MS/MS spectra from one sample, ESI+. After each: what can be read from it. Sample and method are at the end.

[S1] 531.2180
m/z 531.2219(100%)(precursor) 355.1898(99%)(C20H28NaO4+ (loss of C6H8O6)) 309.1827(35%)(C19H26NaO2+) 356.1924(27%) 485.2119(13%) 310.1877(9%) 486.2143(5%) 199.0193(3%).
Call: Likely formula C26H36O10 ([M+Na]+, ion C26H36NaO10+). (p = 0.90). Retention time: 5.4 min.

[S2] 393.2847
m/z 376.2595(100%)(C21H34N3O3+ (loss of NH3)) 377.2641(35%) 302.1882(19%)(C19H26O3+•) 292.2025(14%)(C16H26N3O2+ (loss of C5H11NO)) 293.1865(13%)(C16H25N2O3+ (loss of C5H12N2)) 209.1303(7%) 275.1783(6%) 218.1314(5%) 303.1919(4%) 378.2676(4%).
Call: [M+NH4]+ of C21H33N3O3; best candidate, uncertain: CC(C)(C)C(=O)Nc1cc(NC(=O)C(C)(C)C)cc(NC(=O)C(C)(C)C)c1. Class: Benzene and substituted derivatives. (p = 0.67). Retention time: 5.6 min.
Possible structures for C21H33N3O3 [M+NH4]+ (probability): CC(C)(C)C(=O)Nc1cc(NC(=O)C(C)(C)C)cc(NC(=O)C(C)(C)C)c1: 67% | N-[3,5-bis(2-methylbutanoylamino)phenyl]-2-methylbutanamide, CCC(C)C(=O)Nc1cc(NC(=O)C(C)CC)cc(NC(=O)C(C)CC)c1: 5% | something else: 28%

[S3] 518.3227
m/z 184.0740(100%)(C5H15NO4P+) 104.1083(35%)(C5H14NO+) 124.9994(15%)(C2H6O4P+) 86.0967(11%)(C5H12N+) 518.3242(11%)(precursor) 258.1091(5%) 335.2608(4%) 185.0753(4%) 166.0626(4%) 146.9841(3%).
Call: Likely formula C26H48NO7P ([M+H]+, ion C26H49NO7P+). Class: Glycerophospholipids. (p = 0.88). Retention time: 6.0 min.

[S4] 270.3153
m/z 270.3163(100%)(precursor) 186.2217(54%)(C12H28N+ (loss of C6H12)) 102.1273(9%)(C6H16N+ (loss of C12H24)) 184.2053(6%) 187.2293(5%) 136.9300(4%) 84.9593(4%) 239.0471(4%) 245.0411(4%) 168.9541(3%).
Call: Ion formula C18H40N+; adduct and structure open. Class: Organonitrogen compounds. A better scan would help confirm this. (p = 0.97). Retention time: 6.1 min.

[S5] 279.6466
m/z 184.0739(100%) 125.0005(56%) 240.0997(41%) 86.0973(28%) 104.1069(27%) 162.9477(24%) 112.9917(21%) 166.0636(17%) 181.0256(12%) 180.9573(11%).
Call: No confident formula. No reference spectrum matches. Retention time: 6.2 min.

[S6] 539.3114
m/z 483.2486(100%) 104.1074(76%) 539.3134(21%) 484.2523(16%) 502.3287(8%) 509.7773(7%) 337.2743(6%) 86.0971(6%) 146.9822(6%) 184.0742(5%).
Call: By mass alone: 104.1074 C5H14NO+, 86.0971 C5H12N+. Possible markers: 104.1074 (choline). No confident formula. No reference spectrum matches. Retention time: 6.3 min.

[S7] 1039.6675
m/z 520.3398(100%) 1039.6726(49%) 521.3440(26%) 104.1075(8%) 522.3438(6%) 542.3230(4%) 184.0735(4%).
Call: Tentative composition C52H101N2O14P2+. A better scan would help confirm this. Some main peaks are unassigned, so the spectrum may be mixed. Retention time: 6.3 min.

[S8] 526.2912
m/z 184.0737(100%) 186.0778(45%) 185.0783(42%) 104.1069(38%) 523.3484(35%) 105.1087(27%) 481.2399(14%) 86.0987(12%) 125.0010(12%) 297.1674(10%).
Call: Tentative composition C27H45NO7P+. Retention time: 6.3 min.

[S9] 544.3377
m/z 184.0739(100%)(C5H15NO4P+) 104.1075(41%)(C5H14NO+) 483.2483(20%) 544.3396(15%)(precursor) 86.0967(8%)(C5H12N+) 185.0768(6%) 125.0002(6%)(C2H6O4P+) 484.2525(5%) 526.3304(5%)(C28H49NO6P+ (loss of H2O)) 146.9825(4%).
Call: Likely the lipid LPC 20:4 (C28H50NO7P, [M+H]+). (p = 0.73). Retention time: 6.3 min.

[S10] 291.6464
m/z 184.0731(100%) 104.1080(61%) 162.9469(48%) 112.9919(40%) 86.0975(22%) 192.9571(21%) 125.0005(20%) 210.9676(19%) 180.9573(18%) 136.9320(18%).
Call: No confident formula. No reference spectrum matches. Retention time: 6.3 min.

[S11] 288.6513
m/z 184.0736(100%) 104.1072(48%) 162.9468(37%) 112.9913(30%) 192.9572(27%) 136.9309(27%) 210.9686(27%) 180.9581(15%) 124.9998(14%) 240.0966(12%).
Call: No confident formula. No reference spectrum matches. Retention time: 6.3 min.

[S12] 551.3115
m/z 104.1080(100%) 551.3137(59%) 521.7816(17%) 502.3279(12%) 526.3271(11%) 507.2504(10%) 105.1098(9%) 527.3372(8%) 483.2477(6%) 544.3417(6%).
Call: Ion formula C30H48O7P+; adduct and structure open. This ion alone may not settle the call. Some main peaks are unassigned, so the spectrum may be mixed. Retention time: 6.3 min.

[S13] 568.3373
m/z 184.0737(100%)(C5H15NO4P+) 104.1070(59%)(C5H14NO+) 507.2486(53%) 146.9815(13%) 508.2539(11%) 568.3403(11%)(precursor) 86.0971(10%)(C5H12N+) 124.9994(7%)(C2H6O4P+) 185.0774(6%) 566.3240(6%).
Call: Likely the lipid LPC 22:6 (C30H50NO7P, [M+H]+). (p = 0.78). Retention time: 6.3 min.

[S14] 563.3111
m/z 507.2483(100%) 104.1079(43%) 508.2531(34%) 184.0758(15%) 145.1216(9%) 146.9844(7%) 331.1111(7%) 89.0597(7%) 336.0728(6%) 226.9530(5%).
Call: By mass alone: 104.1079 C5H14NO+, 89.0597 C4H9O2+. Possible markers: 104.1079 (choline). No confident formula. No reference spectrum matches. Retention time: 6.3 min.

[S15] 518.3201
m/z 146.9819(100%)(C2H5NaO4P+) 313.2733(93%) 184.0736(89%) 459.2470(52%) 104.1074(30%)(C5H14NO+) 314.2774(22%) 460.2520(21%) 518.3216(20%)(precursor) 86.0974(20%)(C5H12N+) 125.0007(8%).
Call: Likely the lipid LPC 16:0 (C24H50NO7P, [M+Na]+). (p = 0.71). Retention time: 6.3 min.

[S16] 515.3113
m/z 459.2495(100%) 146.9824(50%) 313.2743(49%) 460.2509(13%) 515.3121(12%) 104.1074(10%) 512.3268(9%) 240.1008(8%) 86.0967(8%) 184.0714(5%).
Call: By mass alone: 104.1074 C5H14NO+, 86.0967 C5H12N+. No confident formula. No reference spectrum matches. Retention time: 6.4 min.

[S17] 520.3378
m/z 184.0740(100%)(C5H15NO4P+) 104.1085(25%) 313.2719(20%) 520.3388(14%)(precursor) 125.0001(12%)(C2H6O4P+) 459.2469(11%) 146.9833(8%) 86.0961(8%)(C5H12N+) 502.3298(7%)(C26H49NO6P+ (loss of H2O)) 337.2737(7%)(C21H37O3+ (loss of C5H14NO4P)).
Call: Tentative composition C26H51NO7P+. This ion alone may not settle the call. (p = 0.58). Retention time: 6.4 min.

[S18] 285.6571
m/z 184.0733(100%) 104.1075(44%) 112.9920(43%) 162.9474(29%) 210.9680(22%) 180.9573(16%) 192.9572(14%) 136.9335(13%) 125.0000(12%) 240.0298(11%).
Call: No confident formula. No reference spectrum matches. Retention time: 6.4 min.

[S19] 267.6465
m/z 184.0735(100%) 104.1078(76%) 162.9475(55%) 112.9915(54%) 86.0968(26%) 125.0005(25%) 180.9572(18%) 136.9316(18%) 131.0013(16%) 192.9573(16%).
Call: No confident formula. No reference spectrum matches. Retention time: 6.5 min.

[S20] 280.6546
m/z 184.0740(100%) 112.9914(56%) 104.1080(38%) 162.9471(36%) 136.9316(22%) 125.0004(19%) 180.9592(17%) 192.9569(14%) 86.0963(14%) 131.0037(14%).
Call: Reads as inorganic or metal-containing ion. (p = 0.80). Retention time: 6.6 min.

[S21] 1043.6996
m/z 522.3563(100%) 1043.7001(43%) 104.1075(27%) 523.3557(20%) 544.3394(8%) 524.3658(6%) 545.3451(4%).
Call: Ion formula C52H105N2O14P2+; adduct and structure open. Some main peaks are unassigned, so the spectrum may be mixed. Retention time: 6.6 min.

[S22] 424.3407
m/z 85.0289(100%)(C4H5O2+) 424.3411(25%)(precursor) 220.9380(11%) 69.0723(9%) 130.9988(9%) 83.0849(9%)(C6H11+) 237.1174(7%) 97.1043(6%) 84.9612(6%) 249.2240(5%).
Call: Ion formula C25H46NO4+; adduct and structure open. Class: Fatty Acyls. A better scan would help confirm this. (p = 0.98). Retention time: 6.7 min.

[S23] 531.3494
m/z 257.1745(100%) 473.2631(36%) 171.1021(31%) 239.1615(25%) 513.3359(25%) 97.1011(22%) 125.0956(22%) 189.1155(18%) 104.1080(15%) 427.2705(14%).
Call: By mass alone: 171.1021 C9H15O3+, 97.1011 C7H13+. No confident formula. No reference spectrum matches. Retention time: 6.7 min.

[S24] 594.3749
m/z 184.0743(100%)(C5H15NO4P+) 592.3793(21%) 185.0768(8%) 594.3788(6%)(precursor).
Call: Likely formula C29H56NO9P ([M+H]+, ion C29H57NO9P+). Class: Glycerophospholipids. (p = 0.86). Retention time: 6.8 min.

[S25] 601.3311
m/z 341.3069(100%)(C21H41O3+) 342.3090(47%) 155.0101(22%)(C3H8O5P+) 343.3128(9%) 184.0696(8%) 421.2721(8%)(C21H42O6P+ (loss of C6H12O6)) 335.0761(7%)(C9H20O11P+) 570.3621(6%) 83.0857(5%)(C6H11+) 578.3495(5%).
Call: Likely the lipid LPI 18:0 (C27H53O12P, [M+H]+). (p = 0.76). Retention time: 6.9 min.

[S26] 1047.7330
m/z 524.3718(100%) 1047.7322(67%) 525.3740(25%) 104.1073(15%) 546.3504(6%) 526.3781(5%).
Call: Ion formula C52H109N2O14P2+; adduct and structure open. Some main peaks are unassigned, so the spectrum may be mixed. Retention time: 7.1 min.

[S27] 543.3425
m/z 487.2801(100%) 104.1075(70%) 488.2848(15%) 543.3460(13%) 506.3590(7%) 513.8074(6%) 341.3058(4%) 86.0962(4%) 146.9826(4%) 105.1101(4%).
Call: By mass alone: 104.1075 C5H14NO+. Possible markers: 104.1075 (choline). Tentative formulas, best first: C31H47N2O6+ (52% of fragment height). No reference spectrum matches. Retention time: 7.1 min.

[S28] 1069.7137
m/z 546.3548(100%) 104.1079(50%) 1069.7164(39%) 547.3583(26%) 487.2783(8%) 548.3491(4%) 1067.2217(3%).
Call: Ion formula C52H108N2NaO14P2+; adduct and structure open. Some main peaks are unassigned, so the spectrum may be mixed. Retention time: 7.1 min.

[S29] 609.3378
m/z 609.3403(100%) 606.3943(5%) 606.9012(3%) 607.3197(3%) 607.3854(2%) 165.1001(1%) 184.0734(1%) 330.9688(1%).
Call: Ion formula C34H50NaO8+; adduct and structure open. This ion alone may not settle the call. Retention time: 7.4 min.

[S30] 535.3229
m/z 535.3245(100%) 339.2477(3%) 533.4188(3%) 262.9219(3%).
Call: Tentative composition C28H48NaO8+. This ion alone may not settle the call. Retention time: 8.1 min.

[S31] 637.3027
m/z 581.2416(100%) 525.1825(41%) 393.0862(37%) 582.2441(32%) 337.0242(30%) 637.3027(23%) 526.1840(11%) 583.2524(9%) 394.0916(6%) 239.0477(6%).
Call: Tentative formulas, best first: C33H49O10S+ (60% of fragment height). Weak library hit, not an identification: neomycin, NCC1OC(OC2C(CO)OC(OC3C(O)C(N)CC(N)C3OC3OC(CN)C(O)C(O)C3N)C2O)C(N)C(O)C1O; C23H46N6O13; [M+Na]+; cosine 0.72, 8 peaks. Retention time: 8.3 min.

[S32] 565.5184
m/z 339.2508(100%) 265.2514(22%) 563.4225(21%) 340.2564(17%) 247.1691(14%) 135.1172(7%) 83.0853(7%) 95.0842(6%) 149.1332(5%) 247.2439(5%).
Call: Tentative composition C36H69O4+. Retention time: 8.5 min.

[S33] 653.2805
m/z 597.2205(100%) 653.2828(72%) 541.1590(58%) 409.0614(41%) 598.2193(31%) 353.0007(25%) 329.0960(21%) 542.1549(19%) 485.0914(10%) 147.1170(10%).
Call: Precursor loses C4H8 to 597.2205. By mass alone: 147.1170 C11H15+. No confident formula. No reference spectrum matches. Retention time: 8.8 min.

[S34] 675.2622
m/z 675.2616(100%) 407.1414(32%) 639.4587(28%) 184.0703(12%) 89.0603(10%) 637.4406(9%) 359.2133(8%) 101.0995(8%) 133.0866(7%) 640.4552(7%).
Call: By mass alone: 133.0866 C6H13O3+, 89.0603 C4H9O2+. Possible markers: 133.0866 (polyethylene glycol unit), 89.0603 (polyethylene glycol unit). No confident formula. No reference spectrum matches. Retention time: 8.8 min.

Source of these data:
Species: Homo sapiens
Instrument: maXis
Material: blood serum
Clinical group: inflammatory bowel disease
Study: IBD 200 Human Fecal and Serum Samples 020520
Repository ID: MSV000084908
